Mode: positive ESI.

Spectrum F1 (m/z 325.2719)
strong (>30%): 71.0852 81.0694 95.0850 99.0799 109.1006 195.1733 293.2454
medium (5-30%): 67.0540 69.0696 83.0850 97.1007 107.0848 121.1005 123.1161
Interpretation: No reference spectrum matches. No confident formula. Precursor loses CH4O to 293.2454. By mass alone: 123.1161 C9H15+, 121.1005 C9H13+, 109.1006 C8H13+, 107.0848 C8H11+, 99.0799 C6H11O+, 97.1007 C7H13+, 95.0850 C7H11+, 83.0850 C6H11+, 81.0694 C6H9+, 71.0852 C5H11+, 69.0696 C5H9+, 67.0540 C5H7+. Retention 11.2 min.

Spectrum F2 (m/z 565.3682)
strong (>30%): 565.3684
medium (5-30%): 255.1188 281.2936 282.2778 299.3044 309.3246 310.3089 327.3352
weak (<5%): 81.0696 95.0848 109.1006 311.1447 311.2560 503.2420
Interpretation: Composition C30H54NaO8+; not identified further. Another ion of the same compound would help confirm this. Retention 11.3 min.

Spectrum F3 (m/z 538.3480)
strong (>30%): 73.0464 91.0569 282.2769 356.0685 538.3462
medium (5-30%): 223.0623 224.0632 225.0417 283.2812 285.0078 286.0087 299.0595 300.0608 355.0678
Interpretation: Composition C28H53KNO6+; not identified further. Another ion of the same compound would help confirm this. Retention 11.3 min.

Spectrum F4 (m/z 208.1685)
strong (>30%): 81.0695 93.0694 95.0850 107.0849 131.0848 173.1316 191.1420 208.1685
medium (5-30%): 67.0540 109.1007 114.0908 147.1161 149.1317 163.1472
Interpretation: Tentatively the lipid FA 13:3 amide (C13H21NO, [M+H]+). Confidence 0.54. Retention 11.3 min.
Annotated peaks: m/z 67.0540 C5H7+ | m/z 81.0695 C6H9+ | m/z 93.0694 C7H9+ | m/z 95.0850 C7H11+ | m/z 107.0849 C8H11+ | m/z 109.1007 C8H13+ (C5H9NO lost) | m/z 114.0908 C6H12NO+ (C7H10 lost) | m/z 131.0848 C10H11+ (C3H11NO lost) | m/z 147.1161 C11H15+ (C2H7NO lost) | m/z 149.1317 C11H17+ (C2H5NO lost) | m/z 163.1472 C12H19+ (CH3NO lost) | m/z 173.1316 C13H17+ (H2O + NH3 lost) | m/z 191.1420 C13H19O+ (NH3 lost) | m/z 208.1685 C13H22NO+ precursor

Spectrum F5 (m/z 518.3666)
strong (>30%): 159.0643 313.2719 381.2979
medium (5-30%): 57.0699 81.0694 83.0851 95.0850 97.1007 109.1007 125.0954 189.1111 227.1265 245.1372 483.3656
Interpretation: Tentatively 2,3-diacetyloxypropyl 12-acetyloxyoctadecanoate, CCCCCCC(CCCCCCCCCCC(=O)OCC(COC(C)=O)OC(C)=O)OC(C)=O or a related isomer (C27H48O8, [M+NH4]+). Confidence 0.52. Retention 11.4 min.
Annotated peaks: m/z 57.0699 C4H9+ | m/z 81.0694 C6H9+ | m/z 83.0851 C6H11+ | m/z 95.0850 C7H11+ | m/z 97.1007 C7H13+ | m/z 109.1007 C8H13+ | m/z 125.0954 C8H13O+ | m/z 159.0643 C7H11O4+ | m/z 189.1111 C9H17O4+ | m/z 227.1265 C12H19O4+ | m/z 245.1372 C12H21O5+ | m/z 313.2719 C19H37O3+ | m/z 381.2979 C23H41O4+
Ranked candidates for C27H48O8 [M+NH4]+: 0.23 2,3-diacetyloxypropyl 12-acetyloxyoctadecanoate, CCCCCCC(CCCCCCCCCCC(=O)OCC(COC(C)=O)OC(C)=O)OC(C)=O | 0.08 2,3-diacetyloxypropyl 9-acetyloxyoctadecanoate, CCCCCCCCCC(CCCCCCCC(=O)OCC(COC(C)=O)OC(C)=O)OC(C)=O | 0.08 2,3-diacetyloxypropyl 10-acetyloxyoctadecanoate, CCCCCCCCC(CCCCCCCCC(=O)OCC(COC(C)=O)OC(C)=O)OC(C)=O | 0.06 1,3-diacetyloxypropan-2-yl 10-acetyloxyoctadecanoate, CCCCCCCCC(CCCCCCCCC(=O)OC(COC(C)=O)COC(C)=O)OC(C)=O | 0.05 1,3-diacetyloxypropan-2-yl 9-acetyloxyoctadecanoate, CCCCCCCCCC(CCCCCCCC(=O)OC(COC(C)=O)COC(C)=O)OC(C)=O | 0.50 not listed

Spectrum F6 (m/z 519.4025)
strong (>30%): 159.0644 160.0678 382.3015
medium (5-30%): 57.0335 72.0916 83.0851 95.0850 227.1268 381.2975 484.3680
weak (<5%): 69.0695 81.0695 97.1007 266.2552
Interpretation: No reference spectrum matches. No confident formula. By mass alone: 159.0644 C7H11O4+, 95.0850 C7H11+, 83.0851 C6H11+, 57.0335 C3H5O+. Retention 11.5 min.

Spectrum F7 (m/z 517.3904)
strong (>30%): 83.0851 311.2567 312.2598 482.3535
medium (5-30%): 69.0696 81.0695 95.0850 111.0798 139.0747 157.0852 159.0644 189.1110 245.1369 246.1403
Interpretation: Composition C28H54NO7+; not identified further. Likely class: Glycerolipids. The selected precursor is its M+1 isotope peak. Confidence 0.91. Retention 11.5 min.

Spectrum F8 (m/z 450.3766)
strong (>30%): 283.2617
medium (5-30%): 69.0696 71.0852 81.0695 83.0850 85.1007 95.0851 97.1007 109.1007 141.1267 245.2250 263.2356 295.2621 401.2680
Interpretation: Tentative composition C24H52NO6+. Another ion of the same compound would help confirm this. Some main peaks are unassigned, so the spectrum may be mixed. Retention 11.5 min.

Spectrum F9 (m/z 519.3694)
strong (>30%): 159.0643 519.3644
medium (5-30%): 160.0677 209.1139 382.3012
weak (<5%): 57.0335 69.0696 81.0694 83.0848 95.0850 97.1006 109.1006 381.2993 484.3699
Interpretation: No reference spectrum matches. No confident formula. By mass alone: 159.0643 C7H11O4+, 109.1006 C8H13+, 97.1006 C7H13+, 95.0850 C7H11+, 83.0848 C6H11+, 81.0694 C6H9+, 69.0696 C5H9+, 57.0335 C3H5O+. Retention 11.5 min.

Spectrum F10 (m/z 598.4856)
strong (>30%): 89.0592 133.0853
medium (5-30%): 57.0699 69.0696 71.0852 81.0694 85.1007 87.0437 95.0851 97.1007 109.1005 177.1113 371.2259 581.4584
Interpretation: Tentatively CCCCCCCCCCCCCCCOCCOCCOCCOCCOCCOCCOCCOCCO or a related isomer (C31H64O9, [M+NH4]+). Likely class: Organooxygen compounds. Confidence 0.62. Retention 11.5 min.
Annotated peaks: m/z 57.0699 C4H9+ | m/z 69.0696 C5H9+ | m/z 71.0852 C5H11+ | m/z 81.0694 C6H9+ | m/z 85.1007 C6H13+ | m/z 87.0437 C4H7O2+ | m/z 95.0851 C7H11+ | m/z 97.1007 C7H13+ | m/z 109.1005 C8H13+ | m/z 371.2259 C16H35O9+ | m/z 581.4584 C31H65O9+ (NH3 lost)
Ranked candidates for C31H64O9 [M+NH4]+: 0.62 CCCCCCCCCCCCCCCOCCOCCOCCOCCOCCOCCOCCOCCO | 0.38 not listed

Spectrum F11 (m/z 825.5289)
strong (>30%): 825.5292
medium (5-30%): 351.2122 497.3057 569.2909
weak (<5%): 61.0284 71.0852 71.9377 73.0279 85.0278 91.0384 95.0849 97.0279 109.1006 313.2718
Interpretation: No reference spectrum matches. No confident formula. By mass alone: 109.1006 C8H13+, 97.0279 C5H5O2+, 95.0849 C7H11+, 91.0384 C3H7O3+, 85.0278 C4H5O2+, 73.0279 C3H5O2+, 71.0852 C5H11+, 61.0284 C2H5O2+. Retention 11.5 min.

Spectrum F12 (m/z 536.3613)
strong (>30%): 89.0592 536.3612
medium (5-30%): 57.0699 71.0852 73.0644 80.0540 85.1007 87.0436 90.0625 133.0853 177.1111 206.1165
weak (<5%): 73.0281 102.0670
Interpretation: Tentative composition C29H52NaO7+. The selected precursor is its M+1 isotope peak. Confidence 0.74. Retention 11.6 min.

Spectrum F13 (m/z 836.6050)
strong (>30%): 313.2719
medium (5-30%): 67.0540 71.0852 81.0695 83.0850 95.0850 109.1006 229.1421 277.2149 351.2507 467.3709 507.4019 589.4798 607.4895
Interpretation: C44H86NO13+; most likely C44H82O13 as [M+NH4]+. No structure assigned. Confidence 0.88. Retention 11.6 min.
Annotated peaks: m/z 67.0540 C5H7+ | m/z 71.0852 C5H11+ | m/z 81.0695 C6H9+ | m/z 83.0850 C6H11+ | m/z 95.0850 C7H11+ | m/z 109.1006 C8H13+ | m/z 229.1421 C12H21O4+ | m/z 277.2149 C18H29O2+ | m/z 313.2719 C19H37O3+ | m/z 351.2507 C21H35O4+ | m/z 467.3709 C28H51O5+

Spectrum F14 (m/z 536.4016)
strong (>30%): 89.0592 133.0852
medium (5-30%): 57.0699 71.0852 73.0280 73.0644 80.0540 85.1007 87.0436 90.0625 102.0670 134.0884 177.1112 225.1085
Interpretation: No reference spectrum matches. No confident formula. By mass alone: 133.0852 C6H13O3+, 89.0592 C4H9O2+, 87.0436 C4H7O2+, 85.1007 C6H13+, 73.0644 C4H9O+, 73.0280 C3H5O2+, 71.0852 C5H11+, 57.0699 C4H9+. Retention 11.6 min.

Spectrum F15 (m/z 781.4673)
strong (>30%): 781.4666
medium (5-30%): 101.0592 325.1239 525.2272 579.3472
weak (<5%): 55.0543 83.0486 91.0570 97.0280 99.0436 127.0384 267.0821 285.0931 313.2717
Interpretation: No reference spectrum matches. No confident formula. By mass alone: 127.0384 C6H7O3+, 101.0592 C5H9O2+, 97.0280 C5H5O2+, 83.0486 C5H7O+, 55.0543 C4H7+. Retention 11.7 min.

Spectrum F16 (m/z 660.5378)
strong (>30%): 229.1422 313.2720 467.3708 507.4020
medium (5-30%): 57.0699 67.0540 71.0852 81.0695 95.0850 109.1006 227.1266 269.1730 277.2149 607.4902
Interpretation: Tentative composition C37H74NO8+. Retention 11.7 min.
Annotated peaks: m/z 57.0699 C4H9+ | m/z 67.0540 C5H7+ | m/z 71.0852 C5H11+ | m/z 81.0695 C6H9+ | m/z 95.0850 C7H11+ | m/z 109.1006 C8H13+ | m/z 227.1266 C12H19O4+ | m/z 229.1422 C12H21O4+ | m/z 269.1730 C15H25O4+ | m/z 277.2149 C18H29O2+ | m/z 313.2720 C19H37O3+ | m/z 607.4902 C37H67O6+ (2 H2O + NH3 lost)

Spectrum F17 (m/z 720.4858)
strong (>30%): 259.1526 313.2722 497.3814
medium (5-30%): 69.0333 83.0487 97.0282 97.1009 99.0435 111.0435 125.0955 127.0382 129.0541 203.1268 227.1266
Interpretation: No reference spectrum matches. Ranked ion formulas (unconfirmed): C37H70NO12+ (score 0.77, explains 100%). Top candidate: [M+NH4]+ of C37H66O12. If C37H70NO12+: assigned ions: 497.3814 C29H53O6+, 313.2722 C19H37O3+, 259.1526 C13H23O5+, 227.1266 C12H19O4+, 203.1268 C10H19O4+, 129.0541 C6H9O3+, 127.0382 C6H7O3+, 125.0955 C8H13O+, 111.0435 C6H7O2+, 99.0435 C5H7O2+, 97.1009 C7H13+, 97.0282 C5H5O2+, 83.0487 C5H7O+, 69.0333 C4H5O+. Retention 11.7 min.

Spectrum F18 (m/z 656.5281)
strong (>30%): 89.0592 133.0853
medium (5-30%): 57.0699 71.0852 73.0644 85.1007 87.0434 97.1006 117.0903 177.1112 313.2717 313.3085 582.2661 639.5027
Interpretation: Tentatively CCCCCCCCCCCCCCCCOCCOCCOCCOCCOCCOCCOCCOCCOCCO or a related isomer (C34H70O10, [M+NH4]+). Likely class: Organooxygen compounds. Confidence 0.69. Retention 11.8 min.
Annotated peaks: m/z 57.0699 C4H9+ | m/z 71.0852 C5H11+ | m/z 73.0644 C4H9O+ | m/z 85.1007 C6H13+ | m/z 87.0434 C4H7O2+ | m/z 97.1006 C7H13+ | m/z 117.0903 C6H13O2+ | m/z 313.2717 C19H37O3+ | m/z 313.3085 C20H41O2+ | m/z 639.5027 C34H71O10+ (NH3 lost)
Ranked candidates for C34H70O10 [M+NH4]+: 0.69 CCCCCCCCCCCCCCCCOCCOCCOCCOCCOCCOCCOCCOCCOCCO | 0.31 not listed

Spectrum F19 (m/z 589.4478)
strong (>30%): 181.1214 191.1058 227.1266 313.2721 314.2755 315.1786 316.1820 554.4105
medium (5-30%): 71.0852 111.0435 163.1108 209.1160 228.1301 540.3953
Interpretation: Composition C32H62NO8+; not identified further. The selected precursor is its M+1 isotope peak. Confidence 0.92. Retention 11.8 min.

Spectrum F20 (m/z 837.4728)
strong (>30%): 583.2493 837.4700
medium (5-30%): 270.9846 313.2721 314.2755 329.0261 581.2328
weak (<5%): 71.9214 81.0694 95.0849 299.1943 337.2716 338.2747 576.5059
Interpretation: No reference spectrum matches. No confident formula. By mass alone: 95.0849 C7H11+, 81.0694 C6H9+. Retention 11.8 min.

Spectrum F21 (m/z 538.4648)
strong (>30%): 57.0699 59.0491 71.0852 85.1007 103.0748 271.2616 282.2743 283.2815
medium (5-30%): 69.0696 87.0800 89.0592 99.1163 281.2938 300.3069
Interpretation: Tentatively CCCCCCCCCCCCCOCC(C)OCC(C)OCC(C)OCC(C)OCCOCCO or a related isomer (C29H60O7, [M+NH4]+). Confidence 0.50. Retention 11.8 min.
Annotated peaks: m/z 57.0699 C4H9+ | m/z 59.0491 C3H7O+ | m/z 69.0696 C5H9+ | m/z 71.0852 C5H11+ | m/z 85.1007 C6H13+ | m/z 87.0800 C5H11O+ | m/z 99.1163 C7H15+ | m/z 103.0748 C5H11O2+ | m/z 271.2616 C17H35O2+

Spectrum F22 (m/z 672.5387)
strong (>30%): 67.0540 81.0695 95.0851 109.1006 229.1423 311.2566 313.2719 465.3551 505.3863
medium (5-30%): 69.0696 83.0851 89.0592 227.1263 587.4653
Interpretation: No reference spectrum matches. Ranked ion formulas (unconfirmed): C38H74NO8+ (score 0.37, explains 86%). By mass alone: 109.1006 C8H13+, 95.0851 C7H11+, 89.0592 C4H9O2+, 83.0851 C6H11+, 81.0695 C6H9+, 69.0696 C5H9+, 67.0540 C5H7+. Retention 11.8 min.

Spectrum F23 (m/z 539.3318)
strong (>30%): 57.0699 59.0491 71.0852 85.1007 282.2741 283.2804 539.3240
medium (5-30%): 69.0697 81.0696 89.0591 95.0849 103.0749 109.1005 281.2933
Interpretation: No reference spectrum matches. No confident formula. By mass alone: 109.1005 C8H13+, 103.0749 C5H11O2+, 95.0849 C7H11+, 89.0591 C4H9O2+, 85.1007 C6H13+, 81.0696 C6H9+, 71.0852 C5H11+, 69.0697 C5H9+, 59.0491 C3H7O+, 57.0699 C4H9+. Retention 11.8 min.

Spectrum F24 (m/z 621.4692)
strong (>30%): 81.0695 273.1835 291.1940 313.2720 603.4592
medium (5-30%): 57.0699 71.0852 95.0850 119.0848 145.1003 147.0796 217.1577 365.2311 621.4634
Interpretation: Tentatively CCCCCCCCCCCCCCCC(=O)OCC(CO)OC(=O)CC=CCC1C(O)CC(O)C1C=CC(O)CCCCC or a related isomer (C37H66O8, [M+H-H2O]+). Confidence 0.50. Retention 11.9 min.
Annotated peaks: m/z 57.0699 C4H9+ | m/z 71.0852 C5H11+ | m/z 81.0695 C6H9+ | m/z 95.0850 C7H11+ | m/z 119.0848 C9H11+ | m/z 145.1003 C11H13+ | m/z 147.0796 C10H11O+ | m/z 217.1577 C15H21O+ | m/z 273.1835 C18H25O2+ | m/z 291.1940 C18H27O3+ | m/z 313.2720 C19H37O3+ | m/z 365.2311 C21H33O5+ | m/z 603.4592 C37H63O6+ (H2O lost) | m/z 621.4634 C37H65O7+ precursor

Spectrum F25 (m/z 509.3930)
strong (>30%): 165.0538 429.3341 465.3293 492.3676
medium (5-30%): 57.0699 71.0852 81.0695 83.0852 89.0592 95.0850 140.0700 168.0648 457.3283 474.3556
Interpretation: C29H53N2O5+; most likely C29H49NO5 as [M+NH4]+. No structure assigned. Confidence 0.82. Retention 11.9 min.
Annotated peaks: m/z 57.0699 C4H9+ | m/z 71.0852 C5H11+ | m/z 81.0695 C6H9+ | m/z 83.0852 C6H11+ | m/z 95.0850 C7H11+ | m/z 140.0700 C7H10NO2+ | m/z 165.0538 C9H9O3+ | m/z 168.0648 C8H10NO3+ | m/z 429.3341 C28H45O3+ (CH8N2O2 lost) | m/z 465.3293 C26H45N2O5+ (C3H8 lost) | m/z 474.3556 C29H48NO4+ (H2O + NH3 lost)

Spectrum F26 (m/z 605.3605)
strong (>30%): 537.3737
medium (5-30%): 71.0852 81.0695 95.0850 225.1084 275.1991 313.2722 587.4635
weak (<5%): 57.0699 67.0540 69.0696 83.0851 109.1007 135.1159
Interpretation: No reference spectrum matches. No confident formula. By mass alone: 95.0850 C7H11+, 81.0695 C6H9+, 71.0852 C5H11+. Retention 12.0 min.

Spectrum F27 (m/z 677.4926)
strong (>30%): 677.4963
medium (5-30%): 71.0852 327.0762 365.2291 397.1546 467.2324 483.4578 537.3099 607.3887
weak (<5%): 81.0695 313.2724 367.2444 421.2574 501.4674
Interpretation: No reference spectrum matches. No confident formula. By mass alone: 81.0695 C6H9+, 71.0852 C5H11+. Retention 12.0 min.

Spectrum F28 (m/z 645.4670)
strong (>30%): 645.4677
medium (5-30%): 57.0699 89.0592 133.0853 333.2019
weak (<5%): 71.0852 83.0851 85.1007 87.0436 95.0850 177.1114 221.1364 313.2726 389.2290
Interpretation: C37H66NaO7+; most likely C37H66O7 as [M+Na]+. No structure assigned. Confidence 0.72. Retention 12.0 min.
Annotated peaks: m/z 57.0699 C4H9+ | m/z 71.0852 C5H11+ | m/z 83.0851 C6H11+ | m/z 85.1007 C6H13+ | m/z 87.0436 C4H7O2+ | m/z 95.0850 C7H11+ | m/z 313.2726 C19H37O3+ | m/z 333.2019 C18H30NaO4+ | m/z 645.4677 C37H66NaO7+ precursor

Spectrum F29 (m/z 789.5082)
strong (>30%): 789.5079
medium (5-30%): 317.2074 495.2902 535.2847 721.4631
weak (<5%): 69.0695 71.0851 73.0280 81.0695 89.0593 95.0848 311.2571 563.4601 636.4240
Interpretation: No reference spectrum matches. No confident formula. By mass alone: 95.0848 C7H11+, 89.0593 C4H9O2+, 81.0695 C6H9+, 73.0280 C3H5O2+, 71.0851 C5H11+, 69.0695 C5H9+. Retention 12.0 min.

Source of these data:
Source given for the study: environmental samples
This injection: extract: PPL solid-phase extraction; method: laboratory 30; material: algae extract 45% in marine DOM
Project: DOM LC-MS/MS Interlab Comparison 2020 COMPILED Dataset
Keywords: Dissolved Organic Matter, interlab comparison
